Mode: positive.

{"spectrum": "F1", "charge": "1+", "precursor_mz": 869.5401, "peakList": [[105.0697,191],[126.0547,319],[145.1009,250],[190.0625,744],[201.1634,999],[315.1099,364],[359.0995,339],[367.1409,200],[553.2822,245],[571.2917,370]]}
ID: Low-mass fragments fit 145.1009 C11H13+, 126.0547 C6H8NO2+, 105.0697 C8H9+. No confident formula. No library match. Retention time: 9.5 min.

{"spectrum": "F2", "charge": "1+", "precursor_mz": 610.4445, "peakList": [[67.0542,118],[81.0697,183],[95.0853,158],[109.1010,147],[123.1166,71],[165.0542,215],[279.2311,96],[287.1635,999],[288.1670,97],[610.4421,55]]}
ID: Candidate ion formulas, none certain: C38H60NO5+ (92% of fragment height). Under C38H60NO5+: fragments: 287.1635 C18H23O3+, 279.2311 C18H31O2+, 165.0542 C9H9O3+, 123.1166 C9H15+, 109.1010 C8H13+, 95.0853 C7H11+, 81.0697 C6H9+, 67.0542 C5H7+. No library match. Retention time: 9.5 min.

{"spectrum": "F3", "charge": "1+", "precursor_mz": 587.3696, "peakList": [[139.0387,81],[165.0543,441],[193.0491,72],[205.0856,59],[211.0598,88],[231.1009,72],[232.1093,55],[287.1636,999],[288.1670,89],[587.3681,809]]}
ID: Low-mass fragments fit 139.0387 C7H7O3+. Candidate ion formulas, none certain: C38H51O5+ (92% of fragment height). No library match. Retention time: 9.5 min.

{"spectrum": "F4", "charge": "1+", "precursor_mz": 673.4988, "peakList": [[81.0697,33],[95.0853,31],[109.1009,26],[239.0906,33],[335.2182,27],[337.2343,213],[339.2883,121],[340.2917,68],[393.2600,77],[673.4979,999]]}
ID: Best ion formula, uncertain: C39H70NaO7+. Retention time: 9.5 min.
Peak formulas, by exact mass: 81.0697 C6H9+ | 95.0853 C7H11+ | 109.1009 C8H13+ | 239.0906 C12H15O5+ | 335.2182 C18H32NaO4+ | 337.2343 C18H34NaO4+ | 339.2883 C21H39O3+ | 393.2600 C21H38NaO5+ | 673.4979 precursor

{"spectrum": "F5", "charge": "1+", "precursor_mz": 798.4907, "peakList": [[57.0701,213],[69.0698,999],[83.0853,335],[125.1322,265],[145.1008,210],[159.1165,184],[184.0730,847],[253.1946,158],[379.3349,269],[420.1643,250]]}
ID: Low-mass fragments fit 159.1165 C12H15+, 145.1008 C11H13+, 125.1322 C9H17+, 83.0853 C6H11+, 69.0698 C5H9+, 57.0701 C4H9+. No confident formula. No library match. Retention time: 9.5 min.

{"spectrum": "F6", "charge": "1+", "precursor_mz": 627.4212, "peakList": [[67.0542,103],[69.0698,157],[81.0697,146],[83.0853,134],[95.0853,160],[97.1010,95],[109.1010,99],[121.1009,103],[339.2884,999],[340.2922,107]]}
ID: Low-mass fragments fit 121.1009 C9H13+, 109.1010 C8H13+, 97.1010 C7H13+, 95.0853 C7H11+, 83.0853 C6H11+, 81.0697 C6H9+, 69.0698 C5H9+, 67.0542 C5H7+. Candidate ion formulas, none certain: C36H60NaO7+ (91% of fragment height); C33H59N2O9+ (91% of fragment height). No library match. Retention time: 9.5 min.

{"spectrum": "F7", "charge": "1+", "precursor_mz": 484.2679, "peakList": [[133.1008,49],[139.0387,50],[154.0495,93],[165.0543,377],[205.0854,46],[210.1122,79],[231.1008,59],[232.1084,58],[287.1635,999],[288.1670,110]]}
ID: Candidate ion formulas, none certain: C28H38NO6+ (88% of fragment height). Under C28H38NO6+: main product ions: 287.1635 C18H23O3+, 231.1008 C14H15O3+, 210.1122 C11H16NO3+, 205.0854 C12H13O3+, 165.0543 C9H9O3+, 154.0495 C7H8NO3+, 139.0387 C7H7O3+, 133.1008 C10H13+. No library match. Retention time: 9.6 min.

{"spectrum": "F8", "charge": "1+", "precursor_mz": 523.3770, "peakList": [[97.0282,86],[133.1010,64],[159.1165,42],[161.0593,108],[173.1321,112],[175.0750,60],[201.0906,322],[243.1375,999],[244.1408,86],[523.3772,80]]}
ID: Best ion formula, uncertain: C34H51O4+. Retention time: 9.6 min.
Peak formulas, by exact mass: 97.0282 C5H5O2+ | 133.1010 C10H13+ | 159.1165 C12H15+ | 161.0593 C10H9O2+ | 173.1321 C13H17+ | 175.0750 C11H11O2+ | 201.0906 C13H13O2+ | 243.1375 C16H19O2+ | 523.3772 precursor

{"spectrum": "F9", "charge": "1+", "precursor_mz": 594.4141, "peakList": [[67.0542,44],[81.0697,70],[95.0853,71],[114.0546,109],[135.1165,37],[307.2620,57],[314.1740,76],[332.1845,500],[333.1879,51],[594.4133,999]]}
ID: Candidate ion formulas, none certain: C37H56NO5+ (95% of fragment height). Under C37H56NO5+: peaks explained: 332.1845 C19H26NO4+, 314.1740 C19H24NO3+, 307.2620 C20H35O2+, 135.1165 C10H15+, 95.0853 C7H11+, 81.0697 C6H9+, 67.0542 C5H7+. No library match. Retention time: 9.7 min.

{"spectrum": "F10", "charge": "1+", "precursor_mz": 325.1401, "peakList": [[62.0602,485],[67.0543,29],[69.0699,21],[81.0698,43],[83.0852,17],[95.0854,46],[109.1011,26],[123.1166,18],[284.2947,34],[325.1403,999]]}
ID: The ion is C18H22NaO4+. Another ion of the same compound would help confirm this. Retention time: 9.7 min.

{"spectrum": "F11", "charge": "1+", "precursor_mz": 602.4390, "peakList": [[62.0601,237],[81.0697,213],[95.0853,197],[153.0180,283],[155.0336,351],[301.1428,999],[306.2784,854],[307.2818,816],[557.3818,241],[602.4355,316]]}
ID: Mass differences fit C2H7N to 557.3818. Low-mass fragments fit 155.0336 C7H7O4+, 95.0853 C7H11+, 81.0697 C6H9+, 62.0601 C2H8NO+. No confident formula. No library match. Retention time: 9.7 min.

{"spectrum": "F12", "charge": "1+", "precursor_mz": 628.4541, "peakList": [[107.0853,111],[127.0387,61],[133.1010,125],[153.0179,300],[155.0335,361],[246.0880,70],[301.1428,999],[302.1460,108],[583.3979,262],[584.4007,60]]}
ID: Mass differences fit C2H7N to 583.3979. Low-mass fragments fit 155.0335 C7H7O4+, 133.1010 C10H13+, 127.0387 C6H7O3+, 107.0853 C8H11+. Candidate ion formulas, none certain: C38H62NO6+ (88% of fragment height). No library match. Retention time: 9.8 min.

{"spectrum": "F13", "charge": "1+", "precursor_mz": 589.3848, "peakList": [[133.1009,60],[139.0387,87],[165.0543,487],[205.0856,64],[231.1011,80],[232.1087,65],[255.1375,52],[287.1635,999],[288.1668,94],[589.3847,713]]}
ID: Likely formula C36H54O5 ([M+Na]+, ion C36H54NaO5+). Another ion of the same compound would help confirm this. Retention time: 9.8 min.
Peak formulas, by exact mass: 133.1009 C10H13+ | 139.0387 C7H7O3+ | 165.0543 C9H9O3+ | 205.0856 C12H13O3+ | 231.1011 C14H15O3+ | 255.1375 C17H19O2+ | 287.1635 C18H23O3+ | 589.3847 precursor

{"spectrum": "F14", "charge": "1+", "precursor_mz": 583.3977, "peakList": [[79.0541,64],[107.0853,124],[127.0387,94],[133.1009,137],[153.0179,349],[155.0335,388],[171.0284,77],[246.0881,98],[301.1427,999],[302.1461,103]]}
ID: Likely formula C36H54O6 ([M+H]+, ion C36H55O6+). Retention time: 9.8 min.
Peak formulas, by exact mass: 79.0541 C6H7+ | 107.0853 C8H11+ | 127.0387 C6H7O3+ | 133.1009 C10H13+ | 153.0179 C7H5O4+ | 155.0335 C7H7O4+ | 171.0284 C7H7O5+ | 301.1427 C18H21O4+

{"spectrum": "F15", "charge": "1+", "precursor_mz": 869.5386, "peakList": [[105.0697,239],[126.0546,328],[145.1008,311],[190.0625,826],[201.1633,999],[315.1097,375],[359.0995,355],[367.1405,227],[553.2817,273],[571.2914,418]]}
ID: Low-mass fragments fit 145.1008 C11H13+, 126.0546 C6H8NO2+, 105.0697 C8H9+. No confident formula. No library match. Retention time: 9.9 min.

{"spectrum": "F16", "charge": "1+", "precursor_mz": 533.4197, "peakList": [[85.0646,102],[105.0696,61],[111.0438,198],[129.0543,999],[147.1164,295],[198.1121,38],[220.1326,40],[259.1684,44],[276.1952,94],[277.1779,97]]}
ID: Best ion formula, uncertain: C33H57O5+. Retention time: 9.9 min.
Peak formulas, by exact mass: 85.0646 C5H9O+ | 105.0696 C8H9+ | 111.0438 C6H7O2+ | 129.0543 C6H9O3+ | 147.1164 C11H15+ | 259.1684 C17H23O2+

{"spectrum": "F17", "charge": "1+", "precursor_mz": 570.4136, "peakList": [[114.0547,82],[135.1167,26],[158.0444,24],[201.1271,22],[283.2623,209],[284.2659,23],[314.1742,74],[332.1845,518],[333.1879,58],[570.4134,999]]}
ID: Likely formula C35H55NO5 ([M+H]+, ion C35H56NO5+). Retention time: 10.0 min.
Peak formulas, by exact mass: 114.0547 C5H8NO2+ | 135.1167 C10H15+ | 158.0444 C6H8NO4+ | 201.1271 C14H17O+ | 283.2623 C18H35O2+ | 314.1742 C19H24NO3+ | 332.1845 C19H26NO4+ | 570.4134 precursor
Candidates for C35H55NO5 [M+H]+, with the chance of each: CCCCCCCCCCCCCCCC(=O)OCCNc1cc(C2C(C)C=CC3CCCCC32)oc(=O)c1C=O (in silico) (0.09) | CCCCCCCCCCCCCCCC(=O)OCCNC=C1C(=O)C=C(C2C(C)C=CC3CCCCC32)OC1=O (in silico) (0.04) | none of these (0.87)

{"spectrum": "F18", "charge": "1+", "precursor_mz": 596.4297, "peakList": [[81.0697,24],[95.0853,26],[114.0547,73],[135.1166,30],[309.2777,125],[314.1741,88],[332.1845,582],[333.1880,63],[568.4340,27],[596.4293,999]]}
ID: Likely formula C37H57NO5 ([M+H]+, ion C37H58NO5+). Retention time: 10.0 min.
Peak formulas, by exact mass: 81.0697 C6H9+ | 95.0853 C7H11+ | 114.0547 C5H8NO2+ | 135.1166 C10H15+ | 309.2777 C20H37O2+ | 314.1741 C19H24NO3+ | 332.1845 C19H26NO4+ | 568.4340 C36H58NO4+ (loss of CO) | 596.4293 precursor
Candidates for C37H57NO5 [M+H]+, with the chance of each: CCCCCCCCC=CCCCCCCCC(=O)OCCNc1cc(C2C(C)C=CC3CCCCC32)oc(=O)c1C=O (in silico) (0.09) | CCCCCCCCC=CCCCCCCCC(=O)OCCNC=C1C(=O)C=C(C2C(C)C=CC3CCCCC32)OC1=O (in silico) (0.04) | none of these (0.87)

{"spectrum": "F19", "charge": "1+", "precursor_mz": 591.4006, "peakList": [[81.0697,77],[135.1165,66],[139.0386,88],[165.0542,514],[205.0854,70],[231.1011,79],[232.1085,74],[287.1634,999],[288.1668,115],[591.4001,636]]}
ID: Candidate ion formulas, none certain: C31H60O8P+ (94% of fragment height); C33H55N2O7+ (100% of fragment height). Top candidate: [M+H]+ of C31H59O8P. Under C31H60O8P+: assigned ions: 287.1634 C18H23O3+, 231.1011 C14H15O3+, 205.0854 C12H13O3+, 165.0542 C9H9O3+, 139.0386 C7H7O3+, 135.1165 C10H15+, 81.0697 C6H9+. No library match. Retention time: 10.1 min.

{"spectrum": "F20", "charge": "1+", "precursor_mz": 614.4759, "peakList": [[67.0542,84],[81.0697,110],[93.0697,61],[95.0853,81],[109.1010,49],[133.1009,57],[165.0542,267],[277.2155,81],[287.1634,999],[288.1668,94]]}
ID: Candidate ion formulas, none certain: C38H64NO5+ (95% of fragment height). Top candidate: [M+NH4]+ of C38H60O5. Under C38H64NO5+: fragment formulas: 287.1634 C18H23O3+, 277.2155 C18H29O2+, 165.0542 C9H9O3+, 133.1009 C10H13+, 109.1010 C8H13+, 95.0853 C7H11+, 93.0697 C7H9+, 81.0697 C6H9+, 67.0542 C5H7+. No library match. Retention time: 10.1 min.

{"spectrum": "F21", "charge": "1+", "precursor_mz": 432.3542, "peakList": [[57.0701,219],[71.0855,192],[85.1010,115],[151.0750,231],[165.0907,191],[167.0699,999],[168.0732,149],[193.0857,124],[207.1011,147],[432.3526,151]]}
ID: Best ion formula, uncertain: C28H47O3+. The selected precursor is its M+1 isotope peak. Retention time: 10.1 min.

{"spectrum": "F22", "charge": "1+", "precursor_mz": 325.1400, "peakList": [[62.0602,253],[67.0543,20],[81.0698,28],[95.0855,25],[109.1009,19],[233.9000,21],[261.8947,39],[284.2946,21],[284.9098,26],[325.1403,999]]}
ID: The ion is C18H22NaO4+. Another ion of the same compound would help confirm this. Retention time: 10.3 min.

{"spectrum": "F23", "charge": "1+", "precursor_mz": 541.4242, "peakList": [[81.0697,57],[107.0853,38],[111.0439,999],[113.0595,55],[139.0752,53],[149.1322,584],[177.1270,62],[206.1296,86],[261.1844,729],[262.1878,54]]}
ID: Best ion formula, uncertain: C35H57O4+. Retention time: 10.3 min.
Peak formulas, by exact mass: 81.0697 C6H9+ | 111.0439 C6H7O2+ | 113.0595 C6H9O2+ | 139.0752 C8H11O2+ | 149.1322 C11H17+ | 177.1270 C12H17O+ | 261.1844 C17H25O2+

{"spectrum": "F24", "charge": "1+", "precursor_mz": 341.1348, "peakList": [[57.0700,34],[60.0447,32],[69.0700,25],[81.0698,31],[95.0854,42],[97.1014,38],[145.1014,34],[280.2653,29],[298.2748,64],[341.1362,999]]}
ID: Low-mass fragments fit 145.1014 C11H13+, 97.1014 C7H13+, 95.0854 C7H11+, 81.0698 C6H9+, 69.0700 C5H9+, 60.0447 C2H6NO+, 57.0700 C4H9+. No confident formula. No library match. Retention time: 10.4 min.

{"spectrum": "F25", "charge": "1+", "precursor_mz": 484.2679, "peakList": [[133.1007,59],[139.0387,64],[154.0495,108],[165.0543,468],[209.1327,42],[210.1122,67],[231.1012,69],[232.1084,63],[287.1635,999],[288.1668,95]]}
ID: Candidate ion formulas, none certain: C28H38NO6+ (94% of fragment height). Under C28H38NO6+: assigned ions: 287.1635 C18H23O3+, 231.1012 C14H15O3+, 210.1122 C11H16NO3+, 209.1327 C16H17+, 165.0543 C9H9O3+, 154.0495 C7H8NO3+, 139.0387 C7H7O3+, 133.1007 C10H13+. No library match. Retention time: 10.4 min.

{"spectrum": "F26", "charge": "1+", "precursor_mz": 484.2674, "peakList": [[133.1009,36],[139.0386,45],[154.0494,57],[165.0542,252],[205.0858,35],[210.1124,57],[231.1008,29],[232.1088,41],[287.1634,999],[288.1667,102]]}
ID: Candidate ion formulas, none certain: C28H38NO6+ (91% of fragment height). Under C28H38NO6+: peaks explained: 287.1634 C18H23O3+, 210.1124 C11H16NO3+, 165.0542 C9H9O3+, 154.0494 C7H8NO3+, 139.0386 C7H7O3+. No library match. Retention time: 10.8 min.

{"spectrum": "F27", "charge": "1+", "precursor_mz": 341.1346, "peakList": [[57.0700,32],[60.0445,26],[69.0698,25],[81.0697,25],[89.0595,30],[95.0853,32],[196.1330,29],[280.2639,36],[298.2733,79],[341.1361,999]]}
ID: Low-mass fragments fit 95.0853 C7H11+, 89.0595 C4H9O2+, 81.0697 C6H9+, 69.0698 C5H9+, 60.0445 C2H6NO+, 57.0700 C4H9+. Possible markers: 89.0595 (polyethylene glycol unit). No confident formula. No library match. Retention time: 10.9 min.

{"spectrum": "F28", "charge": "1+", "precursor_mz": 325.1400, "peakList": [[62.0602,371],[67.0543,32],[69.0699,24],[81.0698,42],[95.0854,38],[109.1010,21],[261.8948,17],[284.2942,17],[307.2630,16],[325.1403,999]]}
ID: The ion is C18H22NaO4+. Another ion of the same compound would help confirm this. Retention time: 10.9 min.

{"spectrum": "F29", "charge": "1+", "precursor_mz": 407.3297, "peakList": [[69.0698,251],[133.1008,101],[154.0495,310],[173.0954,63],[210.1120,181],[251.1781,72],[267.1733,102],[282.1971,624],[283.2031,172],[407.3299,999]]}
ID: Best ion formula, uncertain: C29H43O+. Class: Steroids and steroid derivatives. Retention time: 10.9 min.
Peak formulas, by exact mass: 69.0698 C5H9+ | 133.1008 C10H13+ | 173.0954 C12H13O+ | 251.1781 C19H23+ | 267.1733 C19H23O+ | 282.1971 C20H26O+• | 407.3299 precursor

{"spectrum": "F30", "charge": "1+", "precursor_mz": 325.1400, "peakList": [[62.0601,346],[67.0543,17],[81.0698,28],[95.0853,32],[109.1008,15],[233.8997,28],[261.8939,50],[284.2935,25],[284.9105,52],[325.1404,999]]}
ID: The ion is C18H22NaO4+. Another ion of the same compound would help confirm this. Retention time: 11.4 min.

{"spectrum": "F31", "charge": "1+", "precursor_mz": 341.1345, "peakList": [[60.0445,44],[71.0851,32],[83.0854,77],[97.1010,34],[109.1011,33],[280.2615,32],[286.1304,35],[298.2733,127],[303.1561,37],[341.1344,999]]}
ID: Low-mass fragments fit 109.1011 C8H13+, 97.1010 C7H13+, 83.0854 C6H11+, 71.0851 C5H11+, 60.0445 C2H6NO+. No confident formula. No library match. Retention time: 11.5 min.

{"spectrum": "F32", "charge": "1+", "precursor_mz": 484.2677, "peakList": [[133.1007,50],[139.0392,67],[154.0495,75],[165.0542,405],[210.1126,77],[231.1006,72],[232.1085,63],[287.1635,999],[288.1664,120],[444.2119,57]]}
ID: Candidate ion formulas, none certain: C28H38NO6+ (83% of fragment height). Under C28H38NO6+: main product ions: 287.1635 C18H23O3+, 231.1006 C14H15O3+, 210.1126 C11H16NO3+, 165.0542 C9H9O3+, 154.0495 C7H8NO3+, 139.0392 C7H7O3+, 133.1007 C10H13+. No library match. Retention time: 11.5 min.

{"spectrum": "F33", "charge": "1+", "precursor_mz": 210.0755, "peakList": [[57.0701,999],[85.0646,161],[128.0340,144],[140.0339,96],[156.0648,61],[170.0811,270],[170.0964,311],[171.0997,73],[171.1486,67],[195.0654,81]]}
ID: Best ion formula, uncertain: C10H12NO4+. Retention time: 11.7 min.
Peak formulas, by exact mass: 57.0701 C4H9+ | 85.0646 C5H9O+ | 128.0340 C5H6NO3+ (loss of C5H6O) | 140.0339 C6H6NO3+ (loss of C4H6O) | 156.0648 C7H10NO3+ (loss of C3H2O)

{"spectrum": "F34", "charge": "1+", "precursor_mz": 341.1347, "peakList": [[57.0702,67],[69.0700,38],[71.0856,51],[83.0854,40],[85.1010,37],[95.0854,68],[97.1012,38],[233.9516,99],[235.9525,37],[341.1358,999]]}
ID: Low-mass fragments fit 97.1012 C7H13+, 95.0854 C7H11+, 85.1010 C6H13+, 83.0854 C6H11+, 71.0856 C5H11+, 69.0700 C5H9+, 57.0702 C4H9+. No confident formula. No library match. Retention time: 12.0 min.

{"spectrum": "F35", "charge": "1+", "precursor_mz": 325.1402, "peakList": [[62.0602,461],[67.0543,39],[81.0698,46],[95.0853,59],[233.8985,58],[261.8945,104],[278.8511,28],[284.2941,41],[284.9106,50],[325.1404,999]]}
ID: The ion is C18H22NaO4+. Another ion of the same compound would help confirm this. Retention time: 12.2 min.

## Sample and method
Source: Alternaria
Instrument: Q Exactive
Method: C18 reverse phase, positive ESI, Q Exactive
Extract: ethyl acetate
Material: fungal culture extract
Time: 3 weeks
Title: Chemical and Genetic Fungal Diversity
